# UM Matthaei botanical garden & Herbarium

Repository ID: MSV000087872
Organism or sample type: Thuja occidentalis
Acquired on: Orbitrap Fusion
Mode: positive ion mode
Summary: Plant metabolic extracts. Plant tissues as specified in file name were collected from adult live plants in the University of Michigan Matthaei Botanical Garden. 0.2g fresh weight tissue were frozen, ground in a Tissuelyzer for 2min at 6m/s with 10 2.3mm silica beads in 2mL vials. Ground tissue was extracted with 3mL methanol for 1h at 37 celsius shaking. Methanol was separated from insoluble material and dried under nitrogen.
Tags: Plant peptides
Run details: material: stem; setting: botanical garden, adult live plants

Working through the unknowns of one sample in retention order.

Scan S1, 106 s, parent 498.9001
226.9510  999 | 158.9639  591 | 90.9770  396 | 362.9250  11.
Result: Likely salt cluster ion: C7H3O10F6Na6+.

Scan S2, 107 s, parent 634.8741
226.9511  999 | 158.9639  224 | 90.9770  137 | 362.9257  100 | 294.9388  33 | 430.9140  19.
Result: Reads as inorganic or metal-containing ion.

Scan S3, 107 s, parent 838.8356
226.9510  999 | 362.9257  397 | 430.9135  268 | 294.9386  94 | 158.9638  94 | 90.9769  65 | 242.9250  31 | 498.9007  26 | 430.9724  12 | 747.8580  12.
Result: Likely salt cluster ion: C12H8O20F6Na11+.

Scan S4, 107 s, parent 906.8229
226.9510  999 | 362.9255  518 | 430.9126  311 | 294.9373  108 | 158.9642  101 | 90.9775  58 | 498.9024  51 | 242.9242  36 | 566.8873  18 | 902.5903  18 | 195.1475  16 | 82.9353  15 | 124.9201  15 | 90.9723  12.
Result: Likely salt cluster ion: C13H13O26Na14+.

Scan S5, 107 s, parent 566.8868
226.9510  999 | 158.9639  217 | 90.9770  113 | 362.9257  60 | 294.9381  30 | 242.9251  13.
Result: Reads as inorganic or metal-containing ion.

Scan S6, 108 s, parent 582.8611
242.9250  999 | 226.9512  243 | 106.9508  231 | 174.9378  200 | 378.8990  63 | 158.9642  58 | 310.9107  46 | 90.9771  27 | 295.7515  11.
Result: Reads as inorganic or metal-containing ion.

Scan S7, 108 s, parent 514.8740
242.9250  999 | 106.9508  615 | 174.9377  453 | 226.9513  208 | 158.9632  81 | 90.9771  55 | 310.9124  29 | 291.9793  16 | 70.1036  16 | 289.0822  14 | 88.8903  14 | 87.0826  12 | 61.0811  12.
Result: Reads as inorganic or metal-containing ion.

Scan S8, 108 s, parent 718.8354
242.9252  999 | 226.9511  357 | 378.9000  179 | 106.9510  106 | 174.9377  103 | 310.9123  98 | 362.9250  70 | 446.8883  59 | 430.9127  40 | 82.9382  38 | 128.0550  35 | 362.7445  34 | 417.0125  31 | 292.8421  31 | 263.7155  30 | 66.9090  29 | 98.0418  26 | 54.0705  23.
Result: Likely salt cluster ion: C10H10O20Na10K+.

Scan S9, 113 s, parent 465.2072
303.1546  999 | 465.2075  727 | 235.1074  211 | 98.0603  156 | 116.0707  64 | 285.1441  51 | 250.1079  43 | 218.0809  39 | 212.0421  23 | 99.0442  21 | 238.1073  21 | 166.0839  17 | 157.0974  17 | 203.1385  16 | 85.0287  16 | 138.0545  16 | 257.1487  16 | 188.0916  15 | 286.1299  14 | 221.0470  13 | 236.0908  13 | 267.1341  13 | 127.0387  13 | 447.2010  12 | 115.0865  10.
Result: Precursor loses C6H10O5 to 303.1546. [M+H]+ of C19H32N2O11; a weak lead is COC1=C(NC(CCC(N)=O)COC2OC(CO)C(O)C(O)C2O)CC(O)(CO)CC1=O or something close to it.
Structure candidates for C19H32N2O11 [M+H]+, most likely first: COC1=C(NC(CCC(N)=O)COC2OC(CO)C(O)C(O)C2O)CC(O)(CO)CC1=O, p=38%; COC1=C(NC(CCC(N)=O)COC2C(CO)OC(O)C(O)C2O)CC(O)(CO)CC1=O, p=18%; COC1=C(NC(CO)CCC(N)=O)CC(CO)(OC2C(CO)OC(O)C(O)C2O)CC1=O, p=3%; other, p=41%

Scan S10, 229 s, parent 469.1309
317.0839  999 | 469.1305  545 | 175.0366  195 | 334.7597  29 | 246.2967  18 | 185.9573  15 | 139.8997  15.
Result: Best ion formula, uncertain: C19H26NaO12+.
Structure candidates for C19H26O12 [M+Na]+, most likely first: Gaultherin, COC(=O)c1ccccc1OC1OC(COC2OCC(O)C(O)C2O)C(O)C(O)C1O, p=20%; Bungeiside D, CC(=O)c1ccc(OC2OC(COC3OCC(O)C(O)C3O)C(O)C(O)C2O)cc1O, p=10%; other, p=70%

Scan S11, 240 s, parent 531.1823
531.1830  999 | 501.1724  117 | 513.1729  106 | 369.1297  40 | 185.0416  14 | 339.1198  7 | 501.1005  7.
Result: Precursor loses H2O to 513.1729, CH2O to 501.1724, C6H10O5 to 369.1297. [M+Na]+ of C25H32O11; a weak lead is Clemastanin A, COc1cc(C2Oc3c(OC4OC(CO)C(O)C(O)C4O)cc(CCCO)cc3C2CO)ccc1O or something close to it.
Structure candidates for C25H32O11 [M+Na]+, most likely first: Clemastanin A, COc1cc(C2Oc3c(OC4OC(CO)C(O)C(O)C4O)cc(CCCO)cc3C2CO)ccc1O, p=7%; Massonianoside D, COc1cc(C2Oc3c(O)cc(CCCO)cc3C2CO)ccc1OC1OC(CO)C(O)C(O)C1O, p=5%; other, p=88%

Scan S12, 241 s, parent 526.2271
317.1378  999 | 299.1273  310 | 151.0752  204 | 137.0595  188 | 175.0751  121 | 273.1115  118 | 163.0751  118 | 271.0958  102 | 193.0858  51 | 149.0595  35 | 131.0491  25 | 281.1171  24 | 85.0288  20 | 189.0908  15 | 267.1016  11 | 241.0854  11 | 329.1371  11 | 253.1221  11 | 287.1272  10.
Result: [M+NH4]+ of C25H32O11; a weak lead is 4,7'-Epoxy-3'-methoxy-4',5,9,9'-lignanetetrol 9'-glucoside, COc1cc(C2Oc3c(O)cc(CCCO)cc3C2COC2OC(CO)C(O)C(O)C2O)ccc1O or something close to it. Likely class: 2-arylbenzofuran flavonoids.
Structure candidates for C25H32O11 [M+NH4]+, most likely first: 4,7'-Epoxy-3'-methoxy-4',5,9,9'-lignanetetrol 9'-glucoside, COc1cc(C2Oc3c(O)cc(CCCO)cc3C2COC2OC(CO)C(O)C(O)C2O)ccc1O, p=28%; Massonianoside D, COc1cc(C2Oc3c(O)cc(CCCO)cc3C2CO)ccc1OC1OC(CO)C(O)C(O)C1O, p=4%; other, p=68%

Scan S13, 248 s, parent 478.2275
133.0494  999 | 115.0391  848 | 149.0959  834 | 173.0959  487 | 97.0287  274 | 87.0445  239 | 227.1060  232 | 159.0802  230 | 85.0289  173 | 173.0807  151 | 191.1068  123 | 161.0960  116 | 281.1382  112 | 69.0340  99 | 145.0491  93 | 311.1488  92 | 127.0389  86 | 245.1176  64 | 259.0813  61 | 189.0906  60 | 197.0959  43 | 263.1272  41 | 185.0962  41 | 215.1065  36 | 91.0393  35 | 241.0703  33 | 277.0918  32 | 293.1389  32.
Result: [M+NH4]+ of C21H32O11; a weak lead is CC(CCc1ccc(O)cc1)OC1OC(COC2OCC(O)(CO)C2O)C(O)C(O)C1O or something close to it.

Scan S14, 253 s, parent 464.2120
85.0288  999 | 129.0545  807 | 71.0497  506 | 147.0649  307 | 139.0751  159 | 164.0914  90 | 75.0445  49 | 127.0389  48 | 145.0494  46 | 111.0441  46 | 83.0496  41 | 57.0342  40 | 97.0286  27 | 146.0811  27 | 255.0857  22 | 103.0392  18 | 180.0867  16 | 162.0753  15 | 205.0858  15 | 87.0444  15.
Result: [M+NH4]+ of C20H30O11; a weak lead is CC1OC(OCC2OC(OCCc3ccc(O)cc3)C(O)C(O)C2O)C(O)C(O)C1O or something close to it. Likely class: Organooxygen compounds.
Structure candidates for C20H30O11 [M+NH4]+, most likely first: crosatoside B, CC1OC(OC2C(OCCc3ccc(O)cc3)OC(CO)C(O)C2O)C(O)C(O)C1O, p=8%; CC1OC(OCC2OC(Oc3ccc(CCO)cc3)C(O)C(O)C2O)C(O)C(O)C1O, p=7%; CC1OC(OCC2OC(OCCc3ccc(O)cc3)C(O)C(O)C2O)C(O)C(O)C1O, p=5%; other, p=80%

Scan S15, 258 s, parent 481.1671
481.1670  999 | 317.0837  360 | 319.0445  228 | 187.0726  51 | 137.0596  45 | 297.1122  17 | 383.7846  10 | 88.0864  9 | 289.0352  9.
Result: Best ion formula, uncertain: C21H30NaO11+. This ion alone may not settle the call.
